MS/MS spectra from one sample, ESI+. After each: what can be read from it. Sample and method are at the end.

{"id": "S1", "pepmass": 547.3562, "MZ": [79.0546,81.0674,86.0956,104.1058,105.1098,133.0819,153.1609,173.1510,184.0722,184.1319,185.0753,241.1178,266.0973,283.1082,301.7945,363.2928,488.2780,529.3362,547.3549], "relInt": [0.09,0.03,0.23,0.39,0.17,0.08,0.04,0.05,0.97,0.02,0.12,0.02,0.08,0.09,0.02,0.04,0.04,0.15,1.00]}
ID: Small ions: 86.0956 C5H12N+, 79.0546 C6H7+. Retention time: 3.9 min.

{"id": "S2", "precursor_charge": "1+", "pepmass": 748.5615, "MZ": [55.0540,111.1187,143.0846,184.0726,185.0746,201.1636,221.1339,279.2681,311.2281,339.2825,359.2617,361.2694,361.2894,364.2639,365.2653,385.2748,386.2451,386.2766,508.2699,508.2899,607.5020,608.5085], "relInt": [0.05,0.03,0.03,1.00,0.10,0.03,0.05,0.03,0.04,0.03,0.16,0.04,0.03,0.09,0.03,0.27,0.04,0.08,0.03,0.04,0.06,0.03], "assignment": ["C4H7+","","","","","","","","","","C26H33N+•","","","C25H34NO+","","","","","","","C34H72O6P+ loss of C10H7N",""]}
ID: A weak lead: LPC 36:5, C44H80NO7P, [M+H-H2O]+. Retention time: 3.4 min.

{"id": "S3", "precursor_charge": "1+", "pepmass": 542.3232, "MZ": [86.0961,90.0908,91.0518,104.1063,105.0692,105.1093,146.9784,184.0733,285.1757,327.1986,359.7518,483.2443,484.2517,524.3160,542.3235], "relInt": [0.15,0.12,0.06,0.69,0.06,0.05,0.07,1.00,0.05,0.03,0.04,0.19,0.06,0.08,0.76], "assignment": ["C5H12N+","C4H12NO+","","C5H14NO+","C8H9+","","","","","","","","","","precursor"]}
ID: Probably LPC 20:5, C28H48NO7P, as [M+H]+. Retention time: 3.6 min.

{"id": "S4", "precursor_charge": "1+", "pepmass": 802.5916, "MZ": [86.0596,131.0837,146.9795,173.0912,184.0726,185.0782,228.0806,229.0816,265.2700,603.5281,690.3970,723.5583,744.5887,758.5654,784.5828,784.6869,785.5835,799.4447], "relInt": [0.02,0.04,0.05,0.04,1.00,0.18,0.11,0.04,0.03,0.02,0.04,0.02,0.04,0.10,0.58,0.03,0.10,0.03], "assignment": ["","","","","","","C17H10N+","","","","","","C42H83NO7P+ loss of C2H2O2","C42H81NO8P+ loss of C2H4O","C44H83NO8P+ loss of H2O","","",""]}
ID: Likely formula C44H84NO9P ([M+H]+, ion C44H85NO9P+). Likely class: Glycerophospholipids. Retention time: 3.0 min.

{"id": "S5", "precursor_charge": "1+", "pepmass": 518.3214, "MZ": [85.1027,86.0984,87.0941,104.1073,105.1100,114.0668,147.0650,183.0982,184.0736,185.0733,205.9344,227.0764,228.1540,283.1089,313.2727,334.7916,341.0171,401.3356,415.2084,459.2483,459.7619,460.2485,482.3790,500.3048,502.3256,518.3220], "relInt": [0.04,0.10,0.06,1.00,0.11,0.02,0.06,0.03,0.76,0.06,0.05,0.03,0.03,0.02,0.05,0.02,0.06,0.07,0.02,0.51,0.03,0.08,0.02,0.04,0.03,0.80], "assignment": ["","","","C5H14NO+","","","C6H11O4+","","","","","","","","C19H37O3+","","","","","C21H41NaO7P+ loss of C3H9N","","","","","","precursor"]}
ID: Probably LPC 16:0, C24H50NO7P, as [M+Na]+. Retention time: 3.5 min.

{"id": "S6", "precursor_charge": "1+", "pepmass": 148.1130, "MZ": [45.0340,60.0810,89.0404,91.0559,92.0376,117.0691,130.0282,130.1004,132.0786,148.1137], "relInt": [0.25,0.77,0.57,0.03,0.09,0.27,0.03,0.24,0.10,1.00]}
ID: Mass differences fit C3H9N to 89.0404. Small ions: 117.0691 C9H9+. Retention time: 3.3 min.

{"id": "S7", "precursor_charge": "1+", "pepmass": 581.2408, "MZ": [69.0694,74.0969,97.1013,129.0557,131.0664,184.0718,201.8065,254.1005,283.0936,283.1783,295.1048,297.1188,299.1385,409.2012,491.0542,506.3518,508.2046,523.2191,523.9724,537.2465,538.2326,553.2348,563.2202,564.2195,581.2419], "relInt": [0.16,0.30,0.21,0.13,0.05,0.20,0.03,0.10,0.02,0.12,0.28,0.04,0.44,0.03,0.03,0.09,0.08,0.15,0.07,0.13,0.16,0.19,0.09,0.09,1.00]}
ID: Mass differences fit HNCO to 538.2326. Small ions: 97.1013 C7H13+, 74.0969 C4H12N+, 69.0694 C5H9+. Retention time: 3.0 min.

{"id": "S8", "precursor_charge": "1+", "pepmass": 480.3433, "MZ": [44.0502,45.0527,60.0814,62.0586,81.0684,86.0957,104.1072,124.9973,125.1288,151.1452,158.0896,184.0729,195.0057,217.1941,240.0985,257.2493,339.2850,360.3239,419.2592,420.3412,463.3098,476.8913,480.3445], "relInt": [0.07,0.06,0.05,0.10,0.05,0.15,0.60,0.02,0.02,0.05,0.01,0.05,0.04,0.08,0.11,0.06,0.09,0.02,0.06,0.02,0.02,0.03,1.00], "assignment": ["C2H6N+","","C3H10N+","","","C5H12N+","C5H14NO+","","","","","","C5H8O6P+","C16H25+","C8H19NO5P+","","","","","","","","precursor"]}
ID: Probably LPC O-16:1, C24H50NO6P, as [M+H]+. Retention time: 3.5 min.

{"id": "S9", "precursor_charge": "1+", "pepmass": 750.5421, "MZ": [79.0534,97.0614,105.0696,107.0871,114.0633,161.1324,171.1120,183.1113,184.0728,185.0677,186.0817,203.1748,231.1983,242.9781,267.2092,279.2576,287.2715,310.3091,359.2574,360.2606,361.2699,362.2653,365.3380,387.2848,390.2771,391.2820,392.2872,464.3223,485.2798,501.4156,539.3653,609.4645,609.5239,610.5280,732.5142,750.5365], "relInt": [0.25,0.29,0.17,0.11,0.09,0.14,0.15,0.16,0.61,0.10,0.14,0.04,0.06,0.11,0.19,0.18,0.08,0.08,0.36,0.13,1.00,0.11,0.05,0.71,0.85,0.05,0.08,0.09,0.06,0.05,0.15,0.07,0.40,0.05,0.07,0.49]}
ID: Ion formula C43H77NO7P+; adduct and structure open. Retention time: 4.1 min.

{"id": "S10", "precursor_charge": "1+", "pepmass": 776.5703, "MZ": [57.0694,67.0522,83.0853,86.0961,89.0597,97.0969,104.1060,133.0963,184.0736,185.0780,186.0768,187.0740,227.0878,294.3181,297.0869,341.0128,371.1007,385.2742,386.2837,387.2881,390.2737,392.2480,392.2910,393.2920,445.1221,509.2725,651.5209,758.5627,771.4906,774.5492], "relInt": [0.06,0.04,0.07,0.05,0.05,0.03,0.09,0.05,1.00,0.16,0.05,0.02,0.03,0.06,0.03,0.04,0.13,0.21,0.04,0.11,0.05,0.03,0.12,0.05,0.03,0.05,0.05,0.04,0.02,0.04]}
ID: Small ions: 133.0963 C5H13N2O2+, 104.1060 C5H14NO+, 83.0853 C6H11+, 57.0694 C4H9+. Retention time: 3.1 min.

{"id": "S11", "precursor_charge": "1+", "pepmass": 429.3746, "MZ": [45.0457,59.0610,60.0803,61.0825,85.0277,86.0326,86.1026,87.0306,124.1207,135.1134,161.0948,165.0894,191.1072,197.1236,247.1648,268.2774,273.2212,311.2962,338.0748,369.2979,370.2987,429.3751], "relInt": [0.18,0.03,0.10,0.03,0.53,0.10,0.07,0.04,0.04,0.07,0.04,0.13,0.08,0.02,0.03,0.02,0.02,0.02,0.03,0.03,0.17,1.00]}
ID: Small ions: 85.0277 C4H5O2+, 60.0803 C3H10N+, 59.0610 C2H7N2+. Retention time: 3.4 min.

{"id": "S12", "precursor_charge": "1+", "pepmass": 860.6108, "MZ": [86.0961,87.1009,97.1012,184.0726,185.0719,281.2427,386.2754,518.4883,554.3483,605.3344,675.4863,677.5377,713.4797,734.6957,748.5031,801.4377,801.5348,843.6443,860.6145], "relInt": [0.03,0.03,0.05,0.66,0.05,0.01,0.02,0.04,0.03,0.07,0.02,0.04,0.02,0.02,0.02,0.03,0.03,0.03,1.00], "assignment": ["C5H12N+","","C7H13+","","","","","","","","","","","","","","","","precursor"]}
ID: Likely formula C50H86NO8P ([M+H]+, ion C50H87NO8P+). Likely class: Glycerophospholipids. Retention time: 3.8 min.

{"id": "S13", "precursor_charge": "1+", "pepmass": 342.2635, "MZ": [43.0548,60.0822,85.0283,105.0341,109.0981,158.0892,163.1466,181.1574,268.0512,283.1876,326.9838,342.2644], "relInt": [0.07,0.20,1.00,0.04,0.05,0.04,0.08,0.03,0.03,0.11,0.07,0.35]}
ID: Candidate ion formulas, none certain: C19H36NO4+ (score 0.61, explains 42%). Assuming C19H36NO4+: peaks explained: 85.0283 C4H5O2+, 43.0548 C3H7+. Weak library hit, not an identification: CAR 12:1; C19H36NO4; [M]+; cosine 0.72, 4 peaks. Retention time: 4.1 min.

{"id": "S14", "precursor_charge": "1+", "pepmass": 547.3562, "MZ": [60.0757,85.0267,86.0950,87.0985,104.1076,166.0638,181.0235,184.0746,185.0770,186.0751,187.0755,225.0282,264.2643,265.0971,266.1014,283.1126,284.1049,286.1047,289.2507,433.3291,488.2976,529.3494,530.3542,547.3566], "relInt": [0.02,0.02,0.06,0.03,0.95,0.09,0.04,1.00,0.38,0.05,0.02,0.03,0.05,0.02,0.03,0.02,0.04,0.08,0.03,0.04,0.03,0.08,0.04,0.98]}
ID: Small ions: 104.1076 C5H14NO+. Candidate ion formulas, none certain: C27H51N2O9+ (score 0.16, explains 79%). Retention time: 3.4 min.

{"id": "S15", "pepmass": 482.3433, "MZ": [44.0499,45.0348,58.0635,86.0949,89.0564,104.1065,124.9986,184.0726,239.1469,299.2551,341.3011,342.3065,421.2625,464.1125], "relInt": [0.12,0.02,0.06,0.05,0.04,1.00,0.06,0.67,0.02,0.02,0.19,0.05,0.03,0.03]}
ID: Small ions: 104.1065 C5H14NO+, 44.0499 C2H6N+. Retention time: 4.0 min.

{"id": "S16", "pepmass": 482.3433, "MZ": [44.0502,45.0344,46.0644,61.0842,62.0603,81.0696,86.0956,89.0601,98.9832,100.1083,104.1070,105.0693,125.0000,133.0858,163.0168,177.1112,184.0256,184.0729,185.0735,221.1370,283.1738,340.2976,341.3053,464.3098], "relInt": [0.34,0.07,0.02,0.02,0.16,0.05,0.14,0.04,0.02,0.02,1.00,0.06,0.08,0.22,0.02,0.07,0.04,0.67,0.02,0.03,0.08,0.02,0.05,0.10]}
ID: Small ions: 133.0858 C6H13O3+, 105.0693 C8H9+, 104.1070 C5H14NO+, 86.0956 C5H12N+, 62.0603 C2H8NO+, 44.0502 C2H6N+. Retention time: 3.4 min.

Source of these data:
Organism or sample type: Homo sapiens
Mass spectrometer: 6545 Q-TOF LC/MS
Sample metadata: dose: 10 uL injection
Project: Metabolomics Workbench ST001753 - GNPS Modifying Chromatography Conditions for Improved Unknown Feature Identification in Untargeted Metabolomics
